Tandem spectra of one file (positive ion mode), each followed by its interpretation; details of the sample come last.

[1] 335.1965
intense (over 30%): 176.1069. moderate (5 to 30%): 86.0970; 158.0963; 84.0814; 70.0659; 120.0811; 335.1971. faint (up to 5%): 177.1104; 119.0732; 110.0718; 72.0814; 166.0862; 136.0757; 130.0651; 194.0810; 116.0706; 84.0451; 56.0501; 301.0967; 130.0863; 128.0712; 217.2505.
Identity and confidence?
Formula candidates: C18H27N2O4+, score 0.51. The first would be C18H26N2O4 as [M+H]+. If C18H27N2O4+: fragments: 176.1069 C11H14NO+, 158.0963 C11H12N+, 120.0811 C8H10N+, 86.0970 C5H12N+, 84.0814 C5H10N+, 72.0814 C4H10N+, 70.0659 C4H8N+. Observed at 174 s.

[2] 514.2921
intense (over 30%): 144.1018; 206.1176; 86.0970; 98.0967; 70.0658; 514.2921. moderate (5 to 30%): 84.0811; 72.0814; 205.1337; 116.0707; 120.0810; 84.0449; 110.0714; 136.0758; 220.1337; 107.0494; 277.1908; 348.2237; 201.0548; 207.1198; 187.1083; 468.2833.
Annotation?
Formula candidates: C28H40N3O6+, score 0.20; C25H44N3O6S+, score 0.10. Low-mass fragments fit 120.0810 C8H10N+, 116.0707 C5H10NO2+, 110.0714 C5H8N3+, 107.0494 C7H7O+, 98.0967 C6H12N+, 86.0970 C5H12N+, 84.0811 C5H10N+, 84.0449 C4H6NO+, 72.0814 C4H10N+, 70.0658 C4H8N+. Observed at 174 s.

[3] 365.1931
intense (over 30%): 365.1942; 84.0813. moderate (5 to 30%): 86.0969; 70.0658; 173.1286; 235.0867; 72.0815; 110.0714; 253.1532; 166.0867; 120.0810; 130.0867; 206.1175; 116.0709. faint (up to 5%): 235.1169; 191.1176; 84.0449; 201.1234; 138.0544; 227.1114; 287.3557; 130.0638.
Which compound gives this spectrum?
Formula candidates: C16H25N6O4+, score 0.11. Low-mass fragments fit 130.0867 C6H12NO2+, 120.0810 C8H10N+, 116.0709 C5H10NO2+, 110.0714 C5H8N3+, 86.0969 C5H12N+, 84.0813 C5H10N+, 84.0449 C4H6NO+, 72.0815 C4H10N+, 70.0658 C4H8N+. Observed at 174 s.

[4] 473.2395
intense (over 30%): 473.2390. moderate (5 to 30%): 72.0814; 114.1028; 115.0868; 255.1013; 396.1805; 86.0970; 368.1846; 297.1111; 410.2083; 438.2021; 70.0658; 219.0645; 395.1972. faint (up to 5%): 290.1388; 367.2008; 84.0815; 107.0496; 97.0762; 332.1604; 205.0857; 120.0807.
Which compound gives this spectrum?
Low-mass fragments fit 120.0807 C8H10N+, 115.0868 C5H11N2O+, 114.1028 C5H12N3+, 107.0496 C7H7O+, 97.0762 C5H9N2+, 86.0970 C5H12N+, 84.0815 C5H10N+, 72.0814 C4H10N+, 70.0658 C4H8N+. Observed at 174 s.

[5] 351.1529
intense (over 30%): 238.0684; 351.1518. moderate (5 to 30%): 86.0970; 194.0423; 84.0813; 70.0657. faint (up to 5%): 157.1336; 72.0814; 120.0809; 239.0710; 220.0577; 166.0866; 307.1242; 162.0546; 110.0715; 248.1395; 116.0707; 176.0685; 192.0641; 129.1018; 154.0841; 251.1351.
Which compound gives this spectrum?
Likely formula C15H24N2O6 ([M+Na]+, ion C15H24N2NaO6+). This ion alone may not settle the call. (p = 0.82). Observed at 175 s.
Fragment ions: 351.1518 C15H24N2NaO6+ (precursor); 238.0684 C9H13NNaO5+; 194.0423 C7H9NNaO4+; 157.1336 C8H17N2O+; 120.0809 C8H10N+; 86.0970 C5H12N+; 84.0813 C5H10N+; 72.0814 C4H10N+; 70.0657 C4H8N+

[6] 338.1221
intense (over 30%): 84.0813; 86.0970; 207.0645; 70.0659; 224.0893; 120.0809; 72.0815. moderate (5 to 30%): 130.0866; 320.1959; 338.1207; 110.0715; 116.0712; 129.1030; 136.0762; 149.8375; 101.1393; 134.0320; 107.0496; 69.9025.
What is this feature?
Tentative composition C16H20NO7+. The call may need more than this one scan. (p = 0.60). Observed at 175 s.
Fragment ions: 338.1207 C16H20NO7+ (precursor); 136.0762 C8H10NO+; 130.0866 C6H12NO2+; 120.0809 C8H10N+; 116.0712 C5H10NO2+; 107.0496 C7H7O+; 86.0970 C5H12N+; 84.0813 C5H10N+; 72.0815 C4H10N+; 70.0659 C4H8N+
Chance of each structure for C16H19NO7 [M+H]+: 1-DL-(Indole-3-acetyl)-myo-inositol, O=C(Cc1c[nH]c2ccccc12)OC1C(O)C(O)C(O)C(O)C1O, p=15%; Iaa-glucose, O=C(Cc1c[nH]c2ccccc12)OC1OC(CO)C(O)C(O)C1O, p=6%; something else, p=79%

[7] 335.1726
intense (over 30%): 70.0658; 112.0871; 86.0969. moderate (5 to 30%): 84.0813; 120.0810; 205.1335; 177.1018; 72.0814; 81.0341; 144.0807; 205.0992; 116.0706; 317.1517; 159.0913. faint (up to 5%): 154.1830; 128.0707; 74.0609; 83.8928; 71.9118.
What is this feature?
Tentative composition C16H23N4O4+. (p = 0.66). Observed at 177 s.
Fragment ions: 205.1335 C12H17N2O+; 177.1018 C10H13N2O+; 159.0913 C10H11N2+; 144.0807 C10H10N+; 128.0707 C6H10NO2+; 120.0810 C8H10N+; 116.0706 C5H10NO2+; 112.0871 C5H10N3+; 86.0969 C5H12N+; 84.0813 C5H10N+; 81.0341 C5H5O+; 74.0609 C3H8NO+; 72.0814 C4H10N+; 70.0658 C4H8N+

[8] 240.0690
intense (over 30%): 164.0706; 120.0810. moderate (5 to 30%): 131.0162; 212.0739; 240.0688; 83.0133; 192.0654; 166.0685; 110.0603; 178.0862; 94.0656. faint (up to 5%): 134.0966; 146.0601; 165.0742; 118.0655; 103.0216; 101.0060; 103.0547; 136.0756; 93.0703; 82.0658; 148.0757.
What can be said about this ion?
Tentative composition C11H14NO3S+. (p = 0.58). Observed at 177 s.
Fragment ions: 240.0688 C11H14NO3S+ (precursor); 212.0739 C10H14NO2S+ (loss of CO); 192.0654 C10H10NO3+ (loss of CH4S); 178.0862 C10H12NO2+ (loss of CH2OS); 166.0685 C9H12NS+ (loss of C2H2O3); 164.0706 C9H10NO2+ (loss of C2H4OS); 146.0601 C9H8NO+ (loss of C2H6O2S); 134.0966 C9H12N+; 131.0162 C5H7O2S+; 120.0810 C8H10N+; 118.0655 C8H8N+; 110.0603 C6H8NO+; 94.0656 C6H8N+; 83.0133 C4H3O2+
Chance of each structure for C11H13NO3S [M+H]+: CSCCC1C(=O)OCc2ccc(C=O)n21, p=10%; something else, p=90%

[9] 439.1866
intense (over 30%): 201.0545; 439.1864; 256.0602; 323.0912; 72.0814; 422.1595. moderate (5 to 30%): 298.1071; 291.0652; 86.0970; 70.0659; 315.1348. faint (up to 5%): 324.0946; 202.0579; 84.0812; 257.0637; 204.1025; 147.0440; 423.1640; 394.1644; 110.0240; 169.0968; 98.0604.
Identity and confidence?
Likely formula C24H26N2O6 ([M+H]+, ion C24H27N2O6+). (p = 0.87). Observed at 177 s.
Fragment ions: 439.1864 C24H27N2O6+ (precursor); 422.1595 C24H24NO6+ (loss of NH3); 323.0912 C19H15O5+; 315.1348 C17H19N2O4+; 298.1071 C17H16NO4+; 291.0652 C18H11O4+; 256.0602 C14H10NO4+; 201.0545 C12H9O3+; 86.0970 C5H12N+; 84.0812 C5H10N+; 72.0814 C4H10N+; 70.0659 C4H8N+

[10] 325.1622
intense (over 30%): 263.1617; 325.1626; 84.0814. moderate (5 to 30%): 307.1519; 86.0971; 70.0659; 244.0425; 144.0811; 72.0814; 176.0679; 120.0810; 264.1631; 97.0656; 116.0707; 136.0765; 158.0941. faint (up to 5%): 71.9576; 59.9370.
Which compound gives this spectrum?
Losses from the precursor: H2O to 307.1519. Low-mass fragments fit 144.0811 C10H10N+, 120.0810 C8H10N+, 116.0707 C5H10NO2+, 97.0656 C6H9O+, 86.0971 C5H12N+, 84.0814 C5H10N+, 72.0814 C4H10N+, 70.0659 C4H8N+. Observed at 178 s.

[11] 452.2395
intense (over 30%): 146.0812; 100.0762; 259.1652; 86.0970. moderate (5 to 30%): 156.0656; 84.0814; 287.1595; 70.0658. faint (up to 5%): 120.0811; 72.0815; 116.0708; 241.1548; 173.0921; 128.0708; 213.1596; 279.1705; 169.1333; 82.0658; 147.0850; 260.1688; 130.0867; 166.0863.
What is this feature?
Likely formula C22H33N3O7 ([M+H]+, ion C22H34N3O7+). Likely class: Carboxylic acids and derivatives. (p = 0.90). Observed at 178 s.
Fragment ions: 287.1595 C13H23N2O5+; 259.1652 C12H23N2O4+; 156.0656 C7H10NO3+; 146.0812 C6H12NO3+; 120.0811 C8H10N+; 100.0762 C5H10NO+; 86.0970 C5H12N+; 84.0814 C5H10N+; 72.0815 C4H10N+; 70.0658 C4H8N+

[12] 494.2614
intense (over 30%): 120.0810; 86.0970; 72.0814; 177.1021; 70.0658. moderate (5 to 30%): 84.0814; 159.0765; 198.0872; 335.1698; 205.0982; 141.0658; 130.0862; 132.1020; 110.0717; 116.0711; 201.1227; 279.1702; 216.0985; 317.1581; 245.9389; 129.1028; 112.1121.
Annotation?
Tentative composition C23H36N5O7+. (p = 0.69). Observed at 179 s.
Fragment ions: 279.1702 C15H23N2O3+; 216.0985 C8H14N3O4+; 205.0982 C11H13N2O2+; 198.0872 C8H12N3O3+; 177.1021 C10H13N2O+; 159.0765 C6H11N2O3+; 141.0658 C6H9N2O2+; 132.1020 C6H14NO2+; 130.0862 C6H12NO2+; 129.1028 C6H13N2O+; 120.0810 C8H10N+; 116.0711 C5H10NO2+; 112.1121 C7H14N+; 110.0717 C5H8N3+; 86.0970 C5H12N+; 84.0814 C5H10N+; 72.0814 C4H10N+; 70.0658 C4H8N+

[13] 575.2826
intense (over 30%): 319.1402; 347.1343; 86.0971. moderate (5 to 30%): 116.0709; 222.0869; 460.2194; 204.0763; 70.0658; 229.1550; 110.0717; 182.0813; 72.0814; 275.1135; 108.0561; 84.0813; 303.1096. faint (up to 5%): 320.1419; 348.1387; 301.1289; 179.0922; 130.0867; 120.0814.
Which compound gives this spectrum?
Low-mass fragments fit 116.0709 C5H10NO2+, 86.0971 C5H12N+, 84.0813 C5H10N+, 72.0814 C4H10N+, 70.0658 C4H8N+. Observed at 179 s.

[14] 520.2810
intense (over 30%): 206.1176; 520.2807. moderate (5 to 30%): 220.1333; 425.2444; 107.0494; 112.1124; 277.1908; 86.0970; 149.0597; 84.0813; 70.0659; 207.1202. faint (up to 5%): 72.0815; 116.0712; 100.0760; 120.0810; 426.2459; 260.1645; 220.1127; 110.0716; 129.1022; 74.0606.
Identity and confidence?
Likely formula C22H41N5O7S ([M+H]+, ion C22H42N5O7S+). This scan alone may not settle the call. (p = 0.84). Observed at 181 s.
Fragment ions: 520.2807 C22H42N5O7S+ (precursor); 425.2444 C17H37N4O6S+ (loss of C5H5NO); 277.1908 C16H25N2O2+; 220.1333 C13H18NO2+; 206.1176 C12H16NO2+; 149.0597 C9H9O2+; 112.1124 C7H14N+; 107.0494 C7H7O+; 86.0970 C5H12N+; 84.0813 C5H10N+; 70.0659 C4H8N+

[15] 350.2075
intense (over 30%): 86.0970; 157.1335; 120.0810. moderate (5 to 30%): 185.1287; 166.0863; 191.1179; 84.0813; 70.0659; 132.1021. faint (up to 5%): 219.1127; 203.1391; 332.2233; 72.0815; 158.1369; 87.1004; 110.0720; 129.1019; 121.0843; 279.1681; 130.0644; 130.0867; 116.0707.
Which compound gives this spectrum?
Likely formula C18H27N3O4 ([M+H]+, ion C18H28N3O4+). Likely class: Polypeptides. (p = 0.99). Observed at 182 s.
Fragment ions: 219.1127 C12H15N2O2+; 203.1391 C9H19N2O3+; 191.1179 C11H15N2O+; 185.1287 C9H17N2O2+; 166.0863 C9H12NO2+; 157.1335 C8H17N2O+; 132.1021 C6H14NO2+; 120.0810 C8H10N+; 86.0970 C5H12N+; 84.0813 C5H10N+; 70.0659 C4H8N+
Chance of each structure for C18H27N3O4 [M+H]+: Ala-Ile-Phe, CCC(C)C(NC(=O)C(C)N)C(=O)NC(Cc1ccccc1)C(=O)O, p=8%; Leu-Ala-Phe, CC(C)CC(N)C(=O)NC(C)C(=O)NC(Cc1ccccc1)C(=O)O, p=5%; something else, p=87%

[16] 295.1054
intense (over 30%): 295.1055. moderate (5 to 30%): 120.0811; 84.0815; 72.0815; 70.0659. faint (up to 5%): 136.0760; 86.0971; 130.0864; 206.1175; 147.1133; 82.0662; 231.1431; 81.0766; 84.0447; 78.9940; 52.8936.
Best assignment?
Likely formula C15H16N2O3 ([M+Na]+, ion C15H16N2NaO3+). This ion alone may not settle the call. (p = 0.80). Observed at 182 s.
Fragment ions: 295.1055 C15H16N2NaO3+ (precursor); 136.0760 C8H10NO+; 130.0864 C6H12NO2+; 120.0811 C8H10N+; 86.0971 C5H12N+; 84.0815 C5H10N+; 84.0447 C4H6NO+; 82.0662 C5H8N+; 72.0815 C4H10N+; 70.0659 C4H8N+

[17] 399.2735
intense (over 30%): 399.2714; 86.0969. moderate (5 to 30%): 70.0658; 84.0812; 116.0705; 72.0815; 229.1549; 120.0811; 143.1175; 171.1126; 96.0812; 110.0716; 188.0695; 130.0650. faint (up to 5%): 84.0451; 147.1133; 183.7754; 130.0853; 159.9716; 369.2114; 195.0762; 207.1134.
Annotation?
Low-mass fragments fit 147.1133 C6H15N2O2+, 130.0650 C9H8N+, 120.0811 C8H10N+, 116.0705 C5H10NO2+, 110.0716 C5H8N3+, 96.0812 C6H10N+, 86.0969 C5H12N+, 84.0812 C5H10N+, 84.0451 C4H6NO+, 72.0815 C4H10N+, 70.0658 C4H8N+. Observed at 182 s.

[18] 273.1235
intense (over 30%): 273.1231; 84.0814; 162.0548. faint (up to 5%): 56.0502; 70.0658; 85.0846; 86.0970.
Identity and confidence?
Tentative composition C15H17N2O3+. (p = 0.64). Observed at 183 s.
Fragment ions: 273.1231 C15H17N2O3+ (precursor); 162.0548 C9H8NO2+; 84.0814 C5H10N+

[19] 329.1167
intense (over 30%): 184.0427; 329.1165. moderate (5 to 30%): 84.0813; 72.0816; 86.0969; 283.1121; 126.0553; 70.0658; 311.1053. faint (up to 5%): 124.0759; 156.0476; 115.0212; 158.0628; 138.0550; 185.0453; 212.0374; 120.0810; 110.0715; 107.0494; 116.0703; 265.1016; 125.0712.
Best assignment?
Tentative composition C14H21N2O5S+. (p = 0.62). Observed at 183 s.
Fragment ions: 329.1165 C14H21N2O5S+ (precursor); 311.1053 C14H19N2O4S+ (loss of H2O); 283.1121 C13H19N2O3S+ (loss of CH2O2); 184.0427 C8H10NO2S+; 126.0553 C6H8NO2+; 124.0759 C7H10NO+; 86.0969 C5H12N+; 84.0813 C5H10N+; 72.0816 C4H10N+; 70.0658 C4H8N+

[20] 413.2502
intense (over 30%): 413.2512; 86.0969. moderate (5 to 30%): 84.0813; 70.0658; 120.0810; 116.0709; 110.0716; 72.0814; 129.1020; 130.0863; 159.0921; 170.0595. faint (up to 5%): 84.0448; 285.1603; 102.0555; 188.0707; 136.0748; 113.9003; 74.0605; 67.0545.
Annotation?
Formula candidates: C18H33N6O5+, score 0.18. Low-mass fragments fit 159.0921 C10H11N2+, 120.0810 C8H10N+, 116.0709 C5H10NO2+, 110.0716 C5H8N3+, 102.0555 C4H8NO2+, 86.0969 C5H12N+, 84.0813 C5H10N+, 84.0448 C4H6NO+, 74.0605 C3H8NO+, 72.0814 C4H10N+, 70.0658 C4H8N+, 67.0545 C5H7+. Observed at 184 s.

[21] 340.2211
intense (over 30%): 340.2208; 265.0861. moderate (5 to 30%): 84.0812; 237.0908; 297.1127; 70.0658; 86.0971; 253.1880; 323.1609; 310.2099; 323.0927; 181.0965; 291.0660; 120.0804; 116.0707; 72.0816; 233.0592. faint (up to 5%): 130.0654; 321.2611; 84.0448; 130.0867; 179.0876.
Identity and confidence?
Tentative composition C15H31N3NaO4+. This ion alone may not settle the call. Observed at 184 s.

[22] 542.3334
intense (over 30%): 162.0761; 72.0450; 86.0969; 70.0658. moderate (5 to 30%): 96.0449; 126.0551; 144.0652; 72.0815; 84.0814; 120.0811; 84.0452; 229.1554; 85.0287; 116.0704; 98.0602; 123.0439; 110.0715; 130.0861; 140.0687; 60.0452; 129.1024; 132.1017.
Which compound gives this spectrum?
Formula candidates: C29H44N5O5+, score 0.08. Low-mass fragments fit 144.0652 C6H10NO3+, 129.1024 C6H13N2O+, 126.0551 C6H8NO2+, 120.0811 C8H10N+, 116.0704 C5H10NO2+, 110.0715 C5H8N3+, 98.0602 C5H8NO+, 96.0449 C5H6NO+, 86.0969 C5H12N+, 85.0287 C4H5O2+, 84.0814 C5H10N+, 84.0452 C4H6NO+, 72.0815 C4H10N+, 72.0450 C3H6NO+, 70.0658 C4H8N+, 60.0452 C2H6NO+. Observed at 184 s.

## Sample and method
Species: Rattus norvegicus
MS platform: Q Exactive
Study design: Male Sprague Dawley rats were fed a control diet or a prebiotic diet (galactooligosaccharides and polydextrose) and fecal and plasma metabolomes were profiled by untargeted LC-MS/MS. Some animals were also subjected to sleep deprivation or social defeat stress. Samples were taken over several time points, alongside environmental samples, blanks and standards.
Latitude and longitude as deposited: 42.06 N, 87.67 W
Time: time point 1
Method: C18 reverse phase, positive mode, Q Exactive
Extract: methanol-water methanol-water (1:1)
Material: feces
Treatment: control diet
Strain: Sprague Dawley
Project: ONR Primary - Stool and Plasma
